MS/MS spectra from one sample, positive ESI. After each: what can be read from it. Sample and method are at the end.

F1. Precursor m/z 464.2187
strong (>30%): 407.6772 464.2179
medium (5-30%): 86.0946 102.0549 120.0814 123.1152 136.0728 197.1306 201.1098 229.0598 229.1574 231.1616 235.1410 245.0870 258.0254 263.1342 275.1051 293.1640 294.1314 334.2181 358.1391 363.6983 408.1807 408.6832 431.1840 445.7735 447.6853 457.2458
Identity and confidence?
Fragments with one fitting formula: 120.0814 C8H10N+, 102.0549 C4H8NO2+. Eluted at 263 s.

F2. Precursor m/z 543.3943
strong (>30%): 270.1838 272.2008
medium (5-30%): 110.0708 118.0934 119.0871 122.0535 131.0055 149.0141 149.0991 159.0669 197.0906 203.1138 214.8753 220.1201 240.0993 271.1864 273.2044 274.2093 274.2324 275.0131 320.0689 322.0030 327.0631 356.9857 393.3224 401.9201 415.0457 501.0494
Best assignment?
Best ion formula, uncertain: C36H51N2O2+. This scan alone may not settle the call. Eluted at 380 s.

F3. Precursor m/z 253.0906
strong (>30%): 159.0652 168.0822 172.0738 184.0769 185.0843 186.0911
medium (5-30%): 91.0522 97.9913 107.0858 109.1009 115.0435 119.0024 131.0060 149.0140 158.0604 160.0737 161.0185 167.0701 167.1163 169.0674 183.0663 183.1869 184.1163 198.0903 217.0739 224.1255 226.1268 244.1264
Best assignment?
Fragments with one fitting formula: 109.1009 C8H13+, 107.0858 C8H11+. Eluted at 352 s.

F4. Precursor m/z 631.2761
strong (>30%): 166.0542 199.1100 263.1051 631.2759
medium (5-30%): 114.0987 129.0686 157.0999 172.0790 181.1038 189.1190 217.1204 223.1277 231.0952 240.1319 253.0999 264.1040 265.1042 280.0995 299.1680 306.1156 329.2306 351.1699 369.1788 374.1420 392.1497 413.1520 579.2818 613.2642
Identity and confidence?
C26H43N6O10S+; most likely C26H42N6O10S as [M+H]+. No structure assigned. Class: Polypeptides. This scan alone may not settle the call. Eluted at 148 s.
Candidates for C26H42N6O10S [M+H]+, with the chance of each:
- CS(=O)CCC(NC(=O)C1CCCN1C(=O)C(CCC(=O)O)NC(=O)C(CCCCN)NC(=O)C1CCC(=O)N1)C(=O)O (in silico) 19%
- not listed 81%

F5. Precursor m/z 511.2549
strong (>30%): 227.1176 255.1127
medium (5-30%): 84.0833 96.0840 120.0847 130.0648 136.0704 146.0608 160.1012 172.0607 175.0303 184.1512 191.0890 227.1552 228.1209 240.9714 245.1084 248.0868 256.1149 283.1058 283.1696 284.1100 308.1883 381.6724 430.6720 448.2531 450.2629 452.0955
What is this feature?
C27H35N4O6+; most likely C27H34N4O6 as [M+H]+. No structure assigned. This scan alone may not settle the call. Eluted at 283 s.

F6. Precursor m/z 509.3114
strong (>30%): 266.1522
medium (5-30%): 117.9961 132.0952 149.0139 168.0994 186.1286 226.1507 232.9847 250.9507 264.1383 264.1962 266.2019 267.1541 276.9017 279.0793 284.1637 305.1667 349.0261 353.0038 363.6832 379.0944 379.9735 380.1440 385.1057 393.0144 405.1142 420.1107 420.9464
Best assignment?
Best ion formula, uncertain: C32H42N2NaO2+. This scan alone may not settle the call. Eluted at 328 s.

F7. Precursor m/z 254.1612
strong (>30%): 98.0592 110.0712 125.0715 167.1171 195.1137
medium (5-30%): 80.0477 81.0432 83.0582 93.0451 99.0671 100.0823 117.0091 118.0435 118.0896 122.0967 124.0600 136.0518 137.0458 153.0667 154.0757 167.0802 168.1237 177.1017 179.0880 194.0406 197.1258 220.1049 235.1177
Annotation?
Fragments: 195.1137 C10H15N2O2+, 167.1171 C9H15N2O+, 125.0715 C6H9N2O+, 110.0712 C5H8N3+. C11H20N5O2+; most likely C11H19N5O2 as [M+H]+. No structure assigned. Eluted at 21 s.
Candidates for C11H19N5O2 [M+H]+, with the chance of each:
- Verpacamide A, NC(N)=NCCCC1NC(=O)C2CCCN2C1=O 38%
- not listed 62%

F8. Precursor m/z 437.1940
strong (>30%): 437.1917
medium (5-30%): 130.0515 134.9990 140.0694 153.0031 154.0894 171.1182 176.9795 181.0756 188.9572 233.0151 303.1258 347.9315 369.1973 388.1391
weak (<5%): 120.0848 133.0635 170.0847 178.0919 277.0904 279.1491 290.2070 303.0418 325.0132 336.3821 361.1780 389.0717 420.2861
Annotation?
Composition C24H30NaO6+; not identified further. This ion alone may not settle the call. Eluted at 367 s.

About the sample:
Source given for the study: Homo sapiens
MS platform: maXis
Preparation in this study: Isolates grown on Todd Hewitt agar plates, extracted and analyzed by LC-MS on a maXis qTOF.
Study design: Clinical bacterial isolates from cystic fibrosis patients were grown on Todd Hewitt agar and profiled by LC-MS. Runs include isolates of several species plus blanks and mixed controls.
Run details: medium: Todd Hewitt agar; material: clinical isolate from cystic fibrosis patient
Study: CF Strains Todd Hewitt Agar
MassIVE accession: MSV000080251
